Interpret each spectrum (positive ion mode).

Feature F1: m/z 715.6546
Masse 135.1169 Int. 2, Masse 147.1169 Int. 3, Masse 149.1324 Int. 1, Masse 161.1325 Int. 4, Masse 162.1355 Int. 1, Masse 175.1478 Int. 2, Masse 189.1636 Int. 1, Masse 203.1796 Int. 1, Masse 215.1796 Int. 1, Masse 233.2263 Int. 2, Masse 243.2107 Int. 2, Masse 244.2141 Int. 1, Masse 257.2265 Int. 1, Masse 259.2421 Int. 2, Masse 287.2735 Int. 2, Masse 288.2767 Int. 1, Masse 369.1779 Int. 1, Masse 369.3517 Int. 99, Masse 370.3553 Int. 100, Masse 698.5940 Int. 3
Candidate ion formulas, none certain: C42H87N2O6+ (94% of fragment height). Retention time: 633 s.

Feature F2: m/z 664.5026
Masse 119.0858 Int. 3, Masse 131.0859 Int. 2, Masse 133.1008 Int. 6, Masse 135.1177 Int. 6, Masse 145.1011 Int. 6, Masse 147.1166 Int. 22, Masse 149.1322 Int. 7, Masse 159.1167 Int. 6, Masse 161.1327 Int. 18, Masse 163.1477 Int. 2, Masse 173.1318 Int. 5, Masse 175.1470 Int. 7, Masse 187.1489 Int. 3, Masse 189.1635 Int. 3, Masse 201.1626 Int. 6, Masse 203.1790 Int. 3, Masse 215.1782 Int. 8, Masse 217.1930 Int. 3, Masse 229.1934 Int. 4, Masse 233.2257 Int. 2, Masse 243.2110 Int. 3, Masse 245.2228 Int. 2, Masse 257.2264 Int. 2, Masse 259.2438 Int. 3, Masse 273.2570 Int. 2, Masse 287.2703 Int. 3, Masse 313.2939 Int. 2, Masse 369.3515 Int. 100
Fragments with one fitting formula: 161.1327 C12H17+, 159.1167 C12H15+, 149.1322 C11H17+, 147.1166 C11H15+, 145.1011 C11H13+, 135.1177 C10H15+, 133.1008 C10H13+. Retention time: 646 s.

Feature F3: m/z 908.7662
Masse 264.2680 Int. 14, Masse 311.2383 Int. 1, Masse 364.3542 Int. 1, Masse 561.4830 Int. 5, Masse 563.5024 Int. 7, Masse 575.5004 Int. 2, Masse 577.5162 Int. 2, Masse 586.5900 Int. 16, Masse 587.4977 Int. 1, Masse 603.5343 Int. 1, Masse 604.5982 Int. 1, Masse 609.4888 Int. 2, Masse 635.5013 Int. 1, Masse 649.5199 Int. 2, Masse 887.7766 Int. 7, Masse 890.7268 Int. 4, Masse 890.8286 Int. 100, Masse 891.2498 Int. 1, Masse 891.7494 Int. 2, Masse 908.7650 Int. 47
Composition C58H102NO6+; not identified further. Much of the strong signal is not assigned to this ion. Retention time: 614 s.

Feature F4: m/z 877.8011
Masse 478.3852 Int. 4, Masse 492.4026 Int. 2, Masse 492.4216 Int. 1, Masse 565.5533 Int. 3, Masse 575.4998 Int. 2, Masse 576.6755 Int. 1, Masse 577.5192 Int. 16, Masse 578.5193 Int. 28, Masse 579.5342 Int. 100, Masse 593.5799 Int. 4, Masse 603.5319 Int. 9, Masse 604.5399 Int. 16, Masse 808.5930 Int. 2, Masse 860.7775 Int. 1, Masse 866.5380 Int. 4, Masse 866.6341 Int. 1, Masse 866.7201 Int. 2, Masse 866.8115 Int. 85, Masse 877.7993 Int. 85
Ion formula probably C55H106NO6+. Retention time: 685 s.

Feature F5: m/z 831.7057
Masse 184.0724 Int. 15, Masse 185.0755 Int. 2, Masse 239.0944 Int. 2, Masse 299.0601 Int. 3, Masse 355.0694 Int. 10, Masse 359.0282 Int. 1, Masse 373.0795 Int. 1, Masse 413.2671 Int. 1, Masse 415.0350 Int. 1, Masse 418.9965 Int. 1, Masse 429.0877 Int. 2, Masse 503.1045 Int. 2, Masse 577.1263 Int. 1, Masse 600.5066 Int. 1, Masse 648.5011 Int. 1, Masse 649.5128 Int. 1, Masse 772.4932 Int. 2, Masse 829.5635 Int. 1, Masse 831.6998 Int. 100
Ion formula probably C48H97NO7P+. The selected precursor is its M+1 isotope peak. Retention time: 544 s.

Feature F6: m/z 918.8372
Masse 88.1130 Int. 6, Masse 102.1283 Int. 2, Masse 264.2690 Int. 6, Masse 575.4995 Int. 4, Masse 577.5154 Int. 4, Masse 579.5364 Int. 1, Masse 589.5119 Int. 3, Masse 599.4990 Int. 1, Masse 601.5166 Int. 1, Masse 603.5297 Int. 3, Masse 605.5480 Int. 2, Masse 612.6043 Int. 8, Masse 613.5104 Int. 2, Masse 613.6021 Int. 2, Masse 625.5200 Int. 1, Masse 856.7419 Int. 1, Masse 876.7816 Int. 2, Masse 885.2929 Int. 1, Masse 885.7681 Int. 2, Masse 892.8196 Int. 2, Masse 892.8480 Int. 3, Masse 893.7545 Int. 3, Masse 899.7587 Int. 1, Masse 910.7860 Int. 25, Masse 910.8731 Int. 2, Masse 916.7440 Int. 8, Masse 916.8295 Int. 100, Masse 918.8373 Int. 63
Ion formula probably C58H110NO6+. Retention time: 616 s.

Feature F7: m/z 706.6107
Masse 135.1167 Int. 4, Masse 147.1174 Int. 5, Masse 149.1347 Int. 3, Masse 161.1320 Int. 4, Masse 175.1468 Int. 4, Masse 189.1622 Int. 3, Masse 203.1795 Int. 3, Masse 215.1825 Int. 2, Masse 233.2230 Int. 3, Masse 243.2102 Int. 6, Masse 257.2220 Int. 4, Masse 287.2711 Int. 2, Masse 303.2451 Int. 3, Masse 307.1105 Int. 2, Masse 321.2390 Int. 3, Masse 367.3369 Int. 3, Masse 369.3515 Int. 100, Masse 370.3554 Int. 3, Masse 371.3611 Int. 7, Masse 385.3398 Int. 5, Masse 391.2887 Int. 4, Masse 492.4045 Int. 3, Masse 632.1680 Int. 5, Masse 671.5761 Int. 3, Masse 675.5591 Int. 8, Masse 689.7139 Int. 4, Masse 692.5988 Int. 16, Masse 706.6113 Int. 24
Ion C47H80NO3+, likely [M+NH4]+ of C47H76O3; structure open. Class: Steroids and steroid derivatives. Retention time: 593 s.
Peak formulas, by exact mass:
  m/z 706.6113 C47H80NO3+ (precursor)
  m/z 692.5988 C46H78NO3+ (CH2 lost)
  m/z 369.3515 C27H45+
  m/z 243.2102 C18H27+
  m/z 161.1320 C12H17+
  m/z 147.1174 C11H15+
  m/z 135.1167 C10H15+

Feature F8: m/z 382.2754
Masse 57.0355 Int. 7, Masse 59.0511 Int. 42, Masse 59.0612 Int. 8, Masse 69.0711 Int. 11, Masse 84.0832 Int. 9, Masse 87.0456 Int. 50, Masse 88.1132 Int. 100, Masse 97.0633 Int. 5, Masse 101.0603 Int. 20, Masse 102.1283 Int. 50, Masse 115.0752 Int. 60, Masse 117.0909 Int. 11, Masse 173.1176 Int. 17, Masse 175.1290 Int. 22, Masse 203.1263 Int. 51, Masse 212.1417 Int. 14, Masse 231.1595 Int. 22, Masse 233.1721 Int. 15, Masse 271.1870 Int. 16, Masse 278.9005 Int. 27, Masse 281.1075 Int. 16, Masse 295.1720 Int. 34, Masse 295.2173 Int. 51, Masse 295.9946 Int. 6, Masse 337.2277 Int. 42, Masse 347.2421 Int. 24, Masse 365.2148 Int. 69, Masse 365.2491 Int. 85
Losses from the precursor: NH3 to 365.2491. Fragments with one fitting formula: 102.1283 C6H16N+, 101.0603 C5H9O2+, 88.1132 C5H14N+, 69.0711 C5H9+, 59.0612 C2H7N2+. Retention time: 857 s.

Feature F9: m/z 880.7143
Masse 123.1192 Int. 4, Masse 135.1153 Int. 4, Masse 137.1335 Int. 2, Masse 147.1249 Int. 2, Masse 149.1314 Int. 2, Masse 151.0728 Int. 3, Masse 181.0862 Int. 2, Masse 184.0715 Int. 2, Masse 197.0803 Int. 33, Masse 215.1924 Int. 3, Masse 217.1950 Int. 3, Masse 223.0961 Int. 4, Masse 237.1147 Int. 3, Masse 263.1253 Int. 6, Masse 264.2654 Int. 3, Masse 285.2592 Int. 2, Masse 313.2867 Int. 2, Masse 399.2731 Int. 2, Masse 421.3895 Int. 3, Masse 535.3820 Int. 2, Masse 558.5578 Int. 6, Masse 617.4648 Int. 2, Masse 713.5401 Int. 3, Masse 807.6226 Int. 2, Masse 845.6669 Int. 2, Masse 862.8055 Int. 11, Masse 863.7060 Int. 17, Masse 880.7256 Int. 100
Fragments with one fitting formula: 147.1249 C5H15N4O+, 137.1335 C10H17+. Retention time: 602 s.

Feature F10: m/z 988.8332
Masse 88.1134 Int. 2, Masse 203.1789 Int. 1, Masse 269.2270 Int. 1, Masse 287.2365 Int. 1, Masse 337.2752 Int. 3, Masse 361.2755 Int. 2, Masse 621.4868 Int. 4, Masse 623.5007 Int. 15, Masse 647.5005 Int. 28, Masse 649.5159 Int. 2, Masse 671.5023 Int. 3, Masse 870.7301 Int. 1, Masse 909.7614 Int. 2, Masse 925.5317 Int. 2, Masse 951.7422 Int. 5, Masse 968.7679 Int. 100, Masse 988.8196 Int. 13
Ion formula probably C64H110NO6+. Much of the strong signal is not assigned to this ion. Retention time: 597 s.

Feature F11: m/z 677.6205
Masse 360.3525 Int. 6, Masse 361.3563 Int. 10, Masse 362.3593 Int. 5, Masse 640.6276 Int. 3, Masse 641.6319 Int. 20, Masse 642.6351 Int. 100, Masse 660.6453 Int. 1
Reads as inorganic or metal-containing ion. Retention time: 559 s.

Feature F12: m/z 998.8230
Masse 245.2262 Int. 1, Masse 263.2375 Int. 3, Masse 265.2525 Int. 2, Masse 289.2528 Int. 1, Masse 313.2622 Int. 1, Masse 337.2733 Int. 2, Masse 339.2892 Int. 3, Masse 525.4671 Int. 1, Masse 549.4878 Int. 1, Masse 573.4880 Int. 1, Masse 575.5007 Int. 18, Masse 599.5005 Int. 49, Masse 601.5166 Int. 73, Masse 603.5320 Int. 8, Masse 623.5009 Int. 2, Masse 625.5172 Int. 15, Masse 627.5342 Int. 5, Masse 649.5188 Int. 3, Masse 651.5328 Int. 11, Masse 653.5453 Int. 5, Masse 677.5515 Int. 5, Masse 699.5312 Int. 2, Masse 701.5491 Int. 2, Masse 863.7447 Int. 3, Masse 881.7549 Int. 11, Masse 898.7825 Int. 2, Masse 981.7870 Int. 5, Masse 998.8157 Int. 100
Ion formula probably C65H108NO6+. Retention time: 619 s.
Peak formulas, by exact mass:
  m/z 998.8157 C65H108NO6+ (precursor)
  m/z 981.7870 C65H105O6+ (NH3 lost)
  m/z 677.5515 C45H73O4+
  m/z 651.5328 C43H71O4+
  m/z 649.5188 C43H69O4+
  m/z 627.5342 C41H71O4+
  m/z 625.5172 C41H69O4+
  m/z 603.5320 C39H71O4+
  m/z 601.5166 C39H69O4+
  m/z 599.5005 C39H67O4+
  m/z 575.5007 C37H67O4+
  m/z 339.2892 C21H39O3+
  m/z 263.2375 C18H31O+

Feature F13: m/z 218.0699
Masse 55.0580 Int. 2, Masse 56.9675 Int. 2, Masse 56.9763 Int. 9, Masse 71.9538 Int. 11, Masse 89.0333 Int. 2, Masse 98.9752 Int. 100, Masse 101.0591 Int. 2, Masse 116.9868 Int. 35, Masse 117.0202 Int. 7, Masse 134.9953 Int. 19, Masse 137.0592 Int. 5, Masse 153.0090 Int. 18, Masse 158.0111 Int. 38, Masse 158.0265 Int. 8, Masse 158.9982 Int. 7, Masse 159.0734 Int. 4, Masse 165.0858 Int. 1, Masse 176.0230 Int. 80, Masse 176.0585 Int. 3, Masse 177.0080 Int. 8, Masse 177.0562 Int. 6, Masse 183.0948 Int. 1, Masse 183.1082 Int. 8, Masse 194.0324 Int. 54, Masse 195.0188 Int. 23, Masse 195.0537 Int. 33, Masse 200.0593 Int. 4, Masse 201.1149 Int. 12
Probably not a sample metabolite as such: calcium adduct ion, CaC7H16NO4+. Retention time: 726 s.

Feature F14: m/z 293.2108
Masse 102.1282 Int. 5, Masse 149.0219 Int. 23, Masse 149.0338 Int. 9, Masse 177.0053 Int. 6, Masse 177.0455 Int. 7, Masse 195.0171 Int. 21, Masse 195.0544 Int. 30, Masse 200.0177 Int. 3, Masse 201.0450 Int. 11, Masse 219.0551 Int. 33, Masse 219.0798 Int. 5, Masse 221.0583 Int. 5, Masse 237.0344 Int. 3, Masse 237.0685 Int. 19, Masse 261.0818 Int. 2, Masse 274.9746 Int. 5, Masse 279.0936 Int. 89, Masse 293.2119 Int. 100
Ion formula probably C18H29O3+. Possibly formed in the source. Much of the strong signal is not assigned to this ion. Retention time: 531 s.

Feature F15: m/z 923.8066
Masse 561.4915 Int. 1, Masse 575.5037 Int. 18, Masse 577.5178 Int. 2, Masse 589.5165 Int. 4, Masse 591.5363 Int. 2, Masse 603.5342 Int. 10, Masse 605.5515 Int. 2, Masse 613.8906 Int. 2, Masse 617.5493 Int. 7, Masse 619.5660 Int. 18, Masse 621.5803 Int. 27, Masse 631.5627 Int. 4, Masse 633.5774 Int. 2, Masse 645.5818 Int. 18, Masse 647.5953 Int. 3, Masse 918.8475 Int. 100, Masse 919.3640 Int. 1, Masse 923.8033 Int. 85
Composition C58H108NaO6+; not identified further. Retention time: 662 s.

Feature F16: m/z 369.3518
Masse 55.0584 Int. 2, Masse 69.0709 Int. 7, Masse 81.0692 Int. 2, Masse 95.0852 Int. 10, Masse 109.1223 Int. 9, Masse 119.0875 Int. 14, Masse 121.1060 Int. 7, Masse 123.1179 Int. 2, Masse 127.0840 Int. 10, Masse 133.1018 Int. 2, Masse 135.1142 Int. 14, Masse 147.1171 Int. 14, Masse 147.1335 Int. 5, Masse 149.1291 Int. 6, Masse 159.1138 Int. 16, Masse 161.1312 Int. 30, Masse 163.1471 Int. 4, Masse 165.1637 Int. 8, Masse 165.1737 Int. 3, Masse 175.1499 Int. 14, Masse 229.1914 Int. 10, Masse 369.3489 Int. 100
Composition C27H45+; not identified further. Possibly formed in the source. Retention time: 548 s.

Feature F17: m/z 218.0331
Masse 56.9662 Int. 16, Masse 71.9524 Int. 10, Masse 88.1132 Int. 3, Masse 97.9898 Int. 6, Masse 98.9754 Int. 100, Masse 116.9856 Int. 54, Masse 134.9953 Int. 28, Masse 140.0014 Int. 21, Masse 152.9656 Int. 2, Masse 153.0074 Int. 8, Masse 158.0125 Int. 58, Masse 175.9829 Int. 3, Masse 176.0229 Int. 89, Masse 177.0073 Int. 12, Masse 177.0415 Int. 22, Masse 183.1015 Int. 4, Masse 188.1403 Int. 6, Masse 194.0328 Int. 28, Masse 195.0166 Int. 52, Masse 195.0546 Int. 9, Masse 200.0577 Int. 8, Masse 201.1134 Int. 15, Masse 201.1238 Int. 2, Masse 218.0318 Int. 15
Reads as metal adduct ion. Retention time: 1067 s.

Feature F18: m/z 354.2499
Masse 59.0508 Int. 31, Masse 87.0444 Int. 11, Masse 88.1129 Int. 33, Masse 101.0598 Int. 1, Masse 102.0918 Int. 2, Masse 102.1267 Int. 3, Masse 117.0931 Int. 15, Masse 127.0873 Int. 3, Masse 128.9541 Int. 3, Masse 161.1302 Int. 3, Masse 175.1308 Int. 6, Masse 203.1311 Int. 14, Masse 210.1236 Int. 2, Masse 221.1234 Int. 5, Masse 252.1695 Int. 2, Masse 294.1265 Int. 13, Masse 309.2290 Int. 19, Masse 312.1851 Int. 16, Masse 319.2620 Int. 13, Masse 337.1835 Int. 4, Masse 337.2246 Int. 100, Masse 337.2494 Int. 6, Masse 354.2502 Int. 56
Losses from the precursor: NH3 to 337.2246, CH3NO to 309.2290. Fragments with one fitting formula: 88.1129 C5H14N+, 87.0444 C4H7O2+. Retention time: 993 s.

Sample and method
Sample origin: Mus musculus
This injection: time: 10 months; treatment: maternal control diet, no BPA; material: plasma
Title: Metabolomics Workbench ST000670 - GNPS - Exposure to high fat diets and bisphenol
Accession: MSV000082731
